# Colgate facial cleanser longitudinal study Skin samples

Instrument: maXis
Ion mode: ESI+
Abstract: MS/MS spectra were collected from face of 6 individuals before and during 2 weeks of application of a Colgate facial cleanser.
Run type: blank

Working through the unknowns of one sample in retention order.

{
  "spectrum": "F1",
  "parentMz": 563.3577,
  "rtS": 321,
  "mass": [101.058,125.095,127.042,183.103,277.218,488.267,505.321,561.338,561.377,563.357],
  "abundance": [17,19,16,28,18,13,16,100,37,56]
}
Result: Tentative composition C32H51O8+.

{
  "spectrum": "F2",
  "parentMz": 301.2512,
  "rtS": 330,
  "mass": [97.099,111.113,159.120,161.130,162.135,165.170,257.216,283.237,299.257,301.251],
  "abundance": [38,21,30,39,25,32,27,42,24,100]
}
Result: Composition C21H33O+; not identified further. Some main peaks are unassigned, so the spectrum may be mixed.

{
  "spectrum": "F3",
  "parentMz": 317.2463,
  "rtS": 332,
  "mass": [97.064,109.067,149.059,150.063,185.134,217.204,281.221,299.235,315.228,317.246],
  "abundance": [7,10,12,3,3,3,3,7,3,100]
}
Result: Composition C21H33O2+; not identified further.

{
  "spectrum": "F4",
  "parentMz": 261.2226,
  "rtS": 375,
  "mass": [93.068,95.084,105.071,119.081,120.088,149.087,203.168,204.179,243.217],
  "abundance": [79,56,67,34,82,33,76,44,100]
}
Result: Tentative composition C18H29O+. This ion alone may not settle the call.

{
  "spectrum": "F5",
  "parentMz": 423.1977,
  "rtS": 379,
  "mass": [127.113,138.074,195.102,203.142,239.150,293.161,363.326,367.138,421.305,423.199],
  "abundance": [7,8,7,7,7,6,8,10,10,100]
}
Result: Tentative composition C20H32NaO8+.

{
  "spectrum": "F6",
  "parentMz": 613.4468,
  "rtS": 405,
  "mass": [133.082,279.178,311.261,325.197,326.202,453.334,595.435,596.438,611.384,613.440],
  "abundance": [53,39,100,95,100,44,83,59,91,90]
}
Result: Tentative composition C38H61O6+.

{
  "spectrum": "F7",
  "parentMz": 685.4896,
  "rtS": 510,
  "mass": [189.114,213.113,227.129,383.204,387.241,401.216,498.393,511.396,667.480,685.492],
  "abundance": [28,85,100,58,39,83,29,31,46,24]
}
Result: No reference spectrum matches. Tentative formulas, best first: C37H70N2O7P+ (89% of fragment height). Precursor loses H2O to 667.480.

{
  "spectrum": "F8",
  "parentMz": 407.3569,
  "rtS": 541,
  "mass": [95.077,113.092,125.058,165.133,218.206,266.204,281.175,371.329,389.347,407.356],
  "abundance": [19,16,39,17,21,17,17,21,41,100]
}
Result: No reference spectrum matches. No confident formula. Precursor loses H2O to 389.347.

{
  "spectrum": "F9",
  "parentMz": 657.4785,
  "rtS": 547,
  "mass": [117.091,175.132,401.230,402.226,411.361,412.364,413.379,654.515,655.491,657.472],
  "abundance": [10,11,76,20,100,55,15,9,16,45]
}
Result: Tentative composition C33H69O12+. This spectrum alone may not be enough to confirm it. Some main peaks are unassigned, so the spectrum may be mixed.
